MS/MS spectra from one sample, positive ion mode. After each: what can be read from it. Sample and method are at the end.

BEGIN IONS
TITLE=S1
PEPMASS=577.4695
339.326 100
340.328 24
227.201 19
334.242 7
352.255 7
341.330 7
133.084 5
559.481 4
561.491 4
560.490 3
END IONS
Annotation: Best ion formula, uncertain: C32H65O8+. This scan alone may not settle the call. Estimated probability 0.81. RT 8.6 min.
Candidates for C32H64O8 [M+H]+, with the chance of each: CCCCCCCCCCCCCCCCCC(=O)OCCCCOCCOCCOCCOCCOCCO, p=0.10 | CCCCCCCCC=CCCCCCCCCOCCOCCOCCOCCOCCOCCOCCO, p=0.03 | something else, p=0.87
Annotated peaks: 339.326 C22H43O2+ | 227.201 C14H27O2+

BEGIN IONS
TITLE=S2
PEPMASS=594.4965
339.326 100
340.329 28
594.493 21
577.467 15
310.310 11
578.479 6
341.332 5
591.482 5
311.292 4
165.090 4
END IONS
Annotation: Ion C32H68NO8+, likely [M+NH4]+ of C32H64O8; structure open. Much of the strong signal is not assigned to this ion. RT 8.7 min.

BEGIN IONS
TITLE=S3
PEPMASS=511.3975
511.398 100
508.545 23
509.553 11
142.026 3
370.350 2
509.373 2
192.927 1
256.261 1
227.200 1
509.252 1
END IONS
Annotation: Best ion formula, uncertain: C28H56NaO6+. This scan alone may not settle the call. RT 8.7 min.

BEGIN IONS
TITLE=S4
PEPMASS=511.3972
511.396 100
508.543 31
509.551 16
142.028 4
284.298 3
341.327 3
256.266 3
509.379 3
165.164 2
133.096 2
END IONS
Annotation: Best ion formula, uncertain: C28H56NaO6+. This scan alone may not settle the call. RT 8.7 min.

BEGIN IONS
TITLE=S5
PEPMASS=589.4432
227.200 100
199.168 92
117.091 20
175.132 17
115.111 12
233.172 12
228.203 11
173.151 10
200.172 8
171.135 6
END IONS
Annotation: Best ion formula, uncertain: C36H61O6+. This scan alone may not settle the call. Estimated probability 0.72. RT 8.7 min.
Annotated peaks: 227.200 C14H27O2+ | 199.168 C12H23O2+ | 175.132 C9H19O3+ | 117.091 C6H13O2+ | 115.111 C7H15O+

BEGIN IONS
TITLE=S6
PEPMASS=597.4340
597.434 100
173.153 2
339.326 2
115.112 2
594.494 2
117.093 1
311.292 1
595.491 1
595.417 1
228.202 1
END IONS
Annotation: Composition C32H62NaO8+; not identified further. This ion alone may not settle the call. RT 8.7 min.

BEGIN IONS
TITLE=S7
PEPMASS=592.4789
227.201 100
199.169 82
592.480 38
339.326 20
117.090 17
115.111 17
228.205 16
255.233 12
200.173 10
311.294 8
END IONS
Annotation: Best ion formula, uncertain: C32H66NO8+. This ion alone may not settle the call. RT 8.7 min.

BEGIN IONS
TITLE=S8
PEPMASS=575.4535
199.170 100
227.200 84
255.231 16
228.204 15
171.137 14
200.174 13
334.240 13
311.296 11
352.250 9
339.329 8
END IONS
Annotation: Best ion formula, uncertain: C32H63O8+. This scan alone may not settle the call. RT 8.7 min.

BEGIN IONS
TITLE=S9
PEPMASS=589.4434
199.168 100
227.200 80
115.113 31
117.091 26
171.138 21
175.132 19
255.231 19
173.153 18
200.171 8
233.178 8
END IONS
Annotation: Best ion formula, uncertain: C36H61O6+. This scan alone may not settle the call. Estimated probability 0.73. RT 8.7 min.
Annotated peaks: 255.231 C16H31O2+ | 227.200 C14H27O2+ | 199.168 C12H23O2+ | 175.132 C9H19O3+ | 173.153 C10H21O2+ | 171.138 C10H19O2+ | 117.091 C6H13O2+

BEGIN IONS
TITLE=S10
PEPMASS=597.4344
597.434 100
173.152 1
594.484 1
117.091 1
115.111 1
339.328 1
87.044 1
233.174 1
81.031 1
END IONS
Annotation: Best ion formula, uncertain: C32H62NaO8+. This ion alone may not settle the call. Estimated probability 0.85. RT 8.7 min.
Annotated peaks: 597.434 precursor | 233.174 C12H25O4+ | 117.091 C6H13O2+ | 115.111 C7H15O+ | 87.044 C4H7O2+ | 81.031 C3H6NaO+

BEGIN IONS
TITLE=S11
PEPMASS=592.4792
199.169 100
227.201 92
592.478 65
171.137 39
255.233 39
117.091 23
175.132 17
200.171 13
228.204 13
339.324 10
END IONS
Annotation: Best ion formula, uncertain: C32H66NO8+. This ion alone may not settle the call. Estimated probability 0.73. RT 8.7 min.
Annotated peaks: 592.478 precursor | 339.324 C22H43O2+ | 227.201 C14H27O2+ | 199.169 C12H23O2+ | 175.132 C9H19O3+ | 171.137 C10H19O2+ | 117.091 C6H13O2+

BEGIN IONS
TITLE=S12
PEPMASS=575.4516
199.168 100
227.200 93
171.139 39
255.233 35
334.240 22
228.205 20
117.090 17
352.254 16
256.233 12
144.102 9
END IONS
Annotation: Composition C32H63O8+; not identified further. This scan alone may not settle the call. Estimated probability 0.92. RT 8.7 min.
Candidates for C32H62O8 [M+H]+, with the chance of each: CCCCCCCCCCCC(=O)OCCOCCOCCOCCOCCOC(=O)CCCCCCCCC, p=0.10 | something else, p=0.90
Annotated peaks: 227.200 C14H27O2+ | 199.168 C12H23O2+ | 117.090 C6H13O2+

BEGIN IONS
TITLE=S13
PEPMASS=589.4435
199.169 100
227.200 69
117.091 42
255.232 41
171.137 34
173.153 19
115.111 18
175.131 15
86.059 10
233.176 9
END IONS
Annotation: Best ion formula, uncertain: C36H61O6+. This scan alone may not settle the call. Estimated probability 0.74. RT 8.7 min.
Annotated peaks: 255.232 C16H31O2+ | 227.200 C14H27O2+ | 199.169 C12H23O2+ | 173.153 C10H21O2+ | 171.137 C10H19O2+ | 117.091 C6H13O2+ | 115.111 C7H15O+

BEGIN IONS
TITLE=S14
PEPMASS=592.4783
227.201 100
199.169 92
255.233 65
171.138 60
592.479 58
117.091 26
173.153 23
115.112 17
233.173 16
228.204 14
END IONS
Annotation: Best ion formula, uncertain: C32H66NO8+. This ion alone may not settle the call. Estimated probability 0.86. RT 8.7 min.
Annotated peaks: 592.479 precursor | 227.201 C14H27O2+ | 199.169 C12H23O2+ | 173.153 C10H21O2+ | 171.138 C10H19O2+ | 117.091 C6H13O2+ | 115.112 C7H15O+

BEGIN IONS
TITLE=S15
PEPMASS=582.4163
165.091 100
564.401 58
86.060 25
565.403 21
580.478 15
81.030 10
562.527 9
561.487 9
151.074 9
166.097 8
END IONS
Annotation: Best ion formula, uncertain: C36H56NO5+. Estimated probability 0.57. RT 8.7 min.
Annotated peaks: 564.401 C36H54NO4+ (loss of H2O) | 165.091 C10H13O2+ | 151.074 C9H11O2+ | 86.060 C4H8NO+

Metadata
Source: Homo sapiens
MS platform: maXis
Study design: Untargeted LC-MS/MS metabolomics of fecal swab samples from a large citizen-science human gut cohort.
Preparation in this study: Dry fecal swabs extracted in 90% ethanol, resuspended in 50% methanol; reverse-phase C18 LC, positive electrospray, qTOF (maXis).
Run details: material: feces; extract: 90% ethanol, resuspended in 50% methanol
Title: AmericanGut3K dataset
Keywords: Fecal
